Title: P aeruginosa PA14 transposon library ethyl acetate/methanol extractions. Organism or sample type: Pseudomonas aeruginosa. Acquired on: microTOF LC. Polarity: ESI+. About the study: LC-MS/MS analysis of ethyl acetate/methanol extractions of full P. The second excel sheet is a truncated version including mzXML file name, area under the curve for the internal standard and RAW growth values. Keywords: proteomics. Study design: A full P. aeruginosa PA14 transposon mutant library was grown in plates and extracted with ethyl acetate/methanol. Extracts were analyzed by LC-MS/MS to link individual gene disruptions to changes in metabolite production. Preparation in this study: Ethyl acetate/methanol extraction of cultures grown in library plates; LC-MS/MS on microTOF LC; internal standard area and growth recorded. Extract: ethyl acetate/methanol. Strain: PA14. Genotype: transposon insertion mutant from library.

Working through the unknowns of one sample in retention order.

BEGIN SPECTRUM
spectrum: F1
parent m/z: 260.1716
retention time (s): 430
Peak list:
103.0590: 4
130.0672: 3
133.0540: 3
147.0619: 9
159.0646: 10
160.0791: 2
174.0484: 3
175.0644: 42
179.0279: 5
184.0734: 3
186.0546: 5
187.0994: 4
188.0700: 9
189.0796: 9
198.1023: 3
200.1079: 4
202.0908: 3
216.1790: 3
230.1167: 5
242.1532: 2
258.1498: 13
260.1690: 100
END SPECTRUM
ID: Probably not a sample metabolite as such: calcium adduct ion, CaC15H26N+. A better scan would help confirm this. (p = 0.69)

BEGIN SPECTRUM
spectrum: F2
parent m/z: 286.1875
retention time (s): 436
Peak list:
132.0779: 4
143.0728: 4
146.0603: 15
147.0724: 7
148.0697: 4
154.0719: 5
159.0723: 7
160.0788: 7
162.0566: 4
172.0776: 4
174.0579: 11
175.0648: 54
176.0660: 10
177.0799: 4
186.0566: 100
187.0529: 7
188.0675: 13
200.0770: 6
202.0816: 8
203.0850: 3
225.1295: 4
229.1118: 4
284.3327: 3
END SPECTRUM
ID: Probably not a sample metabolite as such: calcium adduct ion, CaC15H29NNa+. (p = 0.79)

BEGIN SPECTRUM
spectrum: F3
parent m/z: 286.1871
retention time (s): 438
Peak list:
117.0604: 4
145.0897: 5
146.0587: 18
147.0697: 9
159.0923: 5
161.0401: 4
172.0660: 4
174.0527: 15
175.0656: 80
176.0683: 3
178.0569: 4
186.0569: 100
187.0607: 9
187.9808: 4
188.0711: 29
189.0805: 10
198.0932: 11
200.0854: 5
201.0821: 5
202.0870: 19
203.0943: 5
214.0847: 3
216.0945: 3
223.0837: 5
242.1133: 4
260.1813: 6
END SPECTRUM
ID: Probably not a sample metabolite as such: calcium adduct ion, CaC15H29NNa+. (p = 0.79)

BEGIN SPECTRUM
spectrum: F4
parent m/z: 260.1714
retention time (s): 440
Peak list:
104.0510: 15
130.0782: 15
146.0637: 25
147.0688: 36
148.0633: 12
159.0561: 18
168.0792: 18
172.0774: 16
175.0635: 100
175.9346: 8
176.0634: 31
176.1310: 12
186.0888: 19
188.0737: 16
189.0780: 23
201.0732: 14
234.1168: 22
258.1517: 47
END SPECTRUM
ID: Probably not a sample metabolite as such: calcium adduct ion, CaC15H26N+. A better scan would help confirm this. (p = 0.68)

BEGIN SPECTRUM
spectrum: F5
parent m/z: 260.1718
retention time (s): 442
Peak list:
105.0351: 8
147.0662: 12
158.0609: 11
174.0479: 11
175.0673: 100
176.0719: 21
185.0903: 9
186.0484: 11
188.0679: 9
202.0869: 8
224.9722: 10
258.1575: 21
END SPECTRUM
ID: Probably not a sample metabolite as such: calcium adduct ion, CaC15H26N+. A better scan would help confirm this. (p = 0.70)

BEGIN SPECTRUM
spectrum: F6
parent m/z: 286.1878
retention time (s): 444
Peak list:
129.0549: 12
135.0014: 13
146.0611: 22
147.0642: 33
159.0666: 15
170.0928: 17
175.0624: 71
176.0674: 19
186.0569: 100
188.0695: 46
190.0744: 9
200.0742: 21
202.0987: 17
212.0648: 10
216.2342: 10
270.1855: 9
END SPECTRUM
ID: Probably not a sample metabolite as such: calcium adduct ion, CaC17H28N+. A better scan would help confirm this. (p = 0.57)

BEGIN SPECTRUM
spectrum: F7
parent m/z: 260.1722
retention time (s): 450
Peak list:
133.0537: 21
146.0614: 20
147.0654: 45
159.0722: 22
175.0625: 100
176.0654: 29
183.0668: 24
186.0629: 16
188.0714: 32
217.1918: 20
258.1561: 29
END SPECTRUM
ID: Probably not a sample metabolite as such: calcium adduct ion, CaC15H26N+. A better scan would help confirm this. (p = 0.66)

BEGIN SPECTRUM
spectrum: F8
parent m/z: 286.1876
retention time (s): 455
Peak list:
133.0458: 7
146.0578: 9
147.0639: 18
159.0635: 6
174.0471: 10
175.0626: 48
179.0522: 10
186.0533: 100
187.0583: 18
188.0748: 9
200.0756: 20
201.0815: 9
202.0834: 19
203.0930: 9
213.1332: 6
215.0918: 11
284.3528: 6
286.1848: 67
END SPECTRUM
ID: Probably not a sample metabolite as such: calcium adduct ion, CaC17H28N+. A better scan would help confirm this. (p = 0.53)

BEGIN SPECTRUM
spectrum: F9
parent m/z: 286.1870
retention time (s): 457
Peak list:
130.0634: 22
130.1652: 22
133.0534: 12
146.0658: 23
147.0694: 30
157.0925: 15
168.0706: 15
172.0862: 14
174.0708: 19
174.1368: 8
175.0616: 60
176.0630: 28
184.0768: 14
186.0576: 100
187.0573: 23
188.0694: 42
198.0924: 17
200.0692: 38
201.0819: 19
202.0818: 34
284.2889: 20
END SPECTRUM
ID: Probably not a sample metabolite as such: calcium adduct ion, CaC17H28N+. A better scan would help confirm this. (p = 0.66)

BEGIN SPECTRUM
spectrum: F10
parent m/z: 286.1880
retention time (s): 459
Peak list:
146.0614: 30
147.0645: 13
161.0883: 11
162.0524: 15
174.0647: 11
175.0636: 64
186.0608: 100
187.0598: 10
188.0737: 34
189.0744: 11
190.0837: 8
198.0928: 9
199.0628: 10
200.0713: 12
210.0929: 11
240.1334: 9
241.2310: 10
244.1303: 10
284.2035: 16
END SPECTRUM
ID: Probably not a sample metabolite as such: calcium adduct ion, CaC17H28N+. A better scan would help confirm this. (p = 0.54)

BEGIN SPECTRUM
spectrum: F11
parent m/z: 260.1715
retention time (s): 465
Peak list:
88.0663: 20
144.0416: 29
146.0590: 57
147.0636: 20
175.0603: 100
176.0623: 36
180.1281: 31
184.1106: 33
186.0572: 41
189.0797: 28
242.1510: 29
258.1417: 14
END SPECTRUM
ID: Probably not a sample metabolite as such: calcium adduct ion, CaC15H26N+. A better scan would help confirm this. (p = 0.71)

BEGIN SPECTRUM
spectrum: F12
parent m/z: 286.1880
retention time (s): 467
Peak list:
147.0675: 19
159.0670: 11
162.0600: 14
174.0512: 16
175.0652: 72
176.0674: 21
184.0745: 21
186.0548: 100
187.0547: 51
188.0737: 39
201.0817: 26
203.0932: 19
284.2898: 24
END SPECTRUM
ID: Probably not a sample metabolite as such: calcium adduct ion, CaC15H29NNa+. (p = 0.79)
